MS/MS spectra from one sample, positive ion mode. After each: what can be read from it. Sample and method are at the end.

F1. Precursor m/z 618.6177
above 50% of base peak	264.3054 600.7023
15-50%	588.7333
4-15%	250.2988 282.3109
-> Likely inorganic or metal-containing ion. Confidence 0.80. RT 3907 s.

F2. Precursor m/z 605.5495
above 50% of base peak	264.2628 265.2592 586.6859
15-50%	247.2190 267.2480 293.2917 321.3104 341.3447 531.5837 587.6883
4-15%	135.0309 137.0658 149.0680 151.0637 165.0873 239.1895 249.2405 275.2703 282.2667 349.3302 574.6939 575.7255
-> The ion is C39H73O4+. A better scan would help confirm this. RT 3840 s.

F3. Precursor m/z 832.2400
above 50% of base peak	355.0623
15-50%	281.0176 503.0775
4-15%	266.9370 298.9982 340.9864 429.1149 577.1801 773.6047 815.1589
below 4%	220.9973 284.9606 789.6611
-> Likely siloxane background ion. A better scan would help confirm this. Confidence 0.93. RT 3924 s.

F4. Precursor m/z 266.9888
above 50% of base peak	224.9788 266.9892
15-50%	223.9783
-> Likely inorganic or metal-containing ion. Confidence 0.80. RT 3900 s.

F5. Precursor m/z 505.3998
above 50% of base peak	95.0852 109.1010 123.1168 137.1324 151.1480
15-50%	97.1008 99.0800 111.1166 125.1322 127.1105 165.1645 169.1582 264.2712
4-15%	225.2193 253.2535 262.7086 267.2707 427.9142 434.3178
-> Fragments with one fitting formula: 151.1480 C11H19+, 137.1324 C10H17+, 125.1322 C9H17+, 123.1168 C9H15+, 111.1166 C8H15+, 109.1010 C8H13+, 97.1008 C7H13+, 95.0852 C7H11+. RT 3950 s.

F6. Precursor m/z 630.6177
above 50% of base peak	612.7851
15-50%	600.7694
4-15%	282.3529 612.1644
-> The ion is C42H80NO2+. A better scan would help confirm this. Much of the strong signal is not assigned to this ion. RT 3854 s.

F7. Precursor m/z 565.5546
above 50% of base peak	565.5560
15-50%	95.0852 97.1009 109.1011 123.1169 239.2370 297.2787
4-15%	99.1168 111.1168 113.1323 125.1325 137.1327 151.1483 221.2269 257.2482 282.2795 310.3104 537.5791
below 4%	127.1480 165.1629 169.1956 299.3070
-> Tentative composition C37H73O3+. This ion alone may not settle the call. Confidence 0.60. RT 3939 s.
Assigned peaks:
565.5560: C37H73O3+ precursor
297.2787: C19H37O2+
257.2482: C16H33O2+
239.2370: C16H31O+
221.2269: C16H29+
169.1956: C12H25+
165.1629: C12H21+
151.1483: C11H19+
137.1327: C10H17+
127.1480: C9H19+
125.1325: C9H17+
123.1169: C9H15+
113.1323: C8H17+
111.1168: C8H15+
109.1011: C8H13+
99.1168: C7H15+
97.1009: C7H13+
95.0852: C7H11+

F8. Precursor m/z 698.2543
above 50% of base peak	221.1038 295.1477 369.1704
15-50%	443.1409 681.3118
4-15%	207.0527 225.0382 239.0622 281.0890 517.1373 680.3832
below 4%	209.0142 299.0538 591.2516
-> Likely siloxane background ion. A better scan would help confirm this. Confidence 0.93. RT 3844 s.

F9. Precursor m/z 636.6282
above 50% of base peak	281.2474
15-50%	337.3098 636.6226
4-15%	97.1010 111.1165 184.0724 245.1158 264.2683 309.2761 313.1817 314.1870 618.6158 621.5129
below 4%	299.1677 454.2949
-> Probably Cer 41:1;O2, C41H81NO3, as [M+H]+. Confidence 0.85. RT 3907 s.
Assigned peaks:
636.6226: C41H82NO3+ precursor
618.6158: C41H80NO2+ (H2O lost)
337.3098: C22H41O2+
281.2474: C18H33O2+
264.2683: C18H34N+
111.1165: C8H15+
97.1010: C7H13+

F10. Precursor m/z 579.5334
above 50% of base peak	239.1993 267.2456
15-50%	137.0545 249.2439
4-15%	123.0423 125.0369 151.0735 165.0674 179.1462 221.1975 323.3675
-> The ion is C37H71O4+. A better scan would help confirm this. RT 3826 s.

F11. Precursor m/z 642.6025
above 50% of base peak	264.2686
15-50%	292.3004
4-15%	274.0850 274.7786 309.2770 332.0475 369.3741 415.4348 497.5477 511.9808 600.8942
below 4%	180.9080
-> Probably Cer 39:0;O4, C39H79NO5, as [M+H]+. Confidence 0.81. RT 3932 s.
Assigned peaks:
292.3004: C20H38N+
264.2686: C18H34N+

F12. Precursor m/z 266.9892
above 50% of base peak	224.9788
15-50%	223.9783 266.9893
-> Likely inorganic or metal-containing ion. Confidence 0.80. RT 3810 s.

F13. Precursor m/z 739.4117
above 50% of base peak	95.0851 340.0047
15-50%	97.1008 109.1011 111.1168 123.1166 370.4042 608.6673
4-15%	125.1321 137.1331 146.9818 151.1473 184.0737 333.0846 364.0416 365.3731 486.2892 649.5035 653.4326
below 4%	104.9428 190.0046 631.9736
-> Fragments with one fitting formula: 125.1321 C9H17+, 123.1166 C9H15+, 111.1168 C8H15+, 109.1011 C8H13+, 97.1008 C7H13+, 95.0851 C7H11+. RT 3819 s.

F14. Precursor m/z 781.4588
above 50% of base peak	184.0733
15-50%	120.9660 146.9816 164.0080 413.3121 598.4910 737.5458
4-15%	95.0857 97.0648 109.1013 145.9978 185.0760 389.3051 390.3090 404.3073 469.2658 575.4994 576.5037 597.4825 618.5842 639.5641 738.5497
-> Fragments with one fitting formula: 109.1013 C8H13+, 95.0857 C7H11+. RT 3878 s.

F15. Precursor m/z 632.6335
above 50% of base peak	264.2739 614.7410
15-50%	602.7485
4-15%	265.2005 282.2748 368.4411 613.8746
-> The ion is C42H82NO2+. A better scan would help confirm this. Much of the strong signal is not assigned to this ion. RT 3833 s.

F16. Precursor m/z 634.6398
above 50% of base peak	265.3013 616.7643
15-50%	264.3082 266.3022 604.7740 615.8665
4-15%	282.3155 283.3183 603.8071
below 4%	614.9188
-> Likely inorganic or metal-containing ion. A better scan would help confirm this. Confidence 0.78. RT 3959 s.

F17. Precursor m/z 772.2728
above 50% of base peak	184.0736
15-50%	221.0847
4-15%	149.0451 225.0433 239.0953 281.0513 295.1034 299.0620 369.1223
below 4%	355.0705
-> Likely siloxane background ion. A better scan would help confirm this. Confidence 0.93. RT 3944 s.

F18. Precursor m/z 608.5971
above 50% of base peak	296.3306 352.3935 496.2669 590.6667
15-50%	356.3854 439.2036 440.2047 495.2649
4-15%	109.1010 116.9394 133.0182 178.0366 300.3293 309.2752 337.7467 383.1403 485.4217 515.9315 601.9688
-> Tentative composition C39H78NO3+. A better scan would help confirm this. RT 3805 s.

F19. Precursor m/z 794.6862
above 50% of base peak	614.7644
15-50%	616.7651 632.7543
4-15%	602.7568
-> The ion is C48H92NO7+. A better scan would help confirm this. Much of the strong signal is not assigned to this ion. RT 3831 s.

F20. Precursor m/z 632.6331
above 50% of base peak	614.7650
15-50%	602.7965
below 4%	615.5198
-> The ion is C42H82NO2+. A better scan would help confirm this. Much of the strong signal is not assigned to this ion. RT 3950 s.

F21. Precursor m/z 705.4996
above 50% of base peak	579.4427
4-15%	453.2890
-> Tentative composition C45H70O4P+. A better scan would help confirm this. RT 3900 s.

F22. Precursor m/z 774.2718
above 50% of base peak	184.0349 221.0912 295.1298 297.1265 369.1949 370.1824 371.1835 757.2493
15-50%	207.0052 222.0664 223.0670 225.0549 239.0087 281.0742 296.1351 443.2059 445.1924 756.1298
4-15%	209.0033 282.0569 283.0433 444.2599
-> Likely siloxane background ion. A better scan would help confirm this. Confidence 0.93. RT 3933 s.

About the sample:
Sample origin: Homo sapiens
MS platform: LTQ Orbitrap Velos
Sample metadata: material: primary lung fibroblasts; method: lipidomics LC-MS/MS, positive mode, HSS T3, LTQ Orbitrap Velos; treatment: mock infection (no virus); time: 48 h
Dataset: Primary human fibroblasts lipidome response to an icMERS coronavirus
